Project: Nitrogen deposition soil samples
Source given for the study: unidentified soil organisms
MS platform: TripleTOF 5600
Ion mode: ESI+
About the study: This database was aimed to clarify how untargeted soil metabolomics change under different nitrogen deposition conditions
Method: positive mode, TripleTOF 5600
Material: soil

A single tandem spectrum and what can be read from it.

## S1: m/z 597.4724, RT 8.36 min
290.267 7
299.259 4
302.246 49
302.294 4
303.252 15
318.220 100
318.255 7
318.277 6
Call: Best ion formula, uncertain: C36H66KN2O2+. This ion alone may not settle the call. (p = 0.86).
Peaks: 318.255 C19H37KN+ | 318.277 C21H36NO+
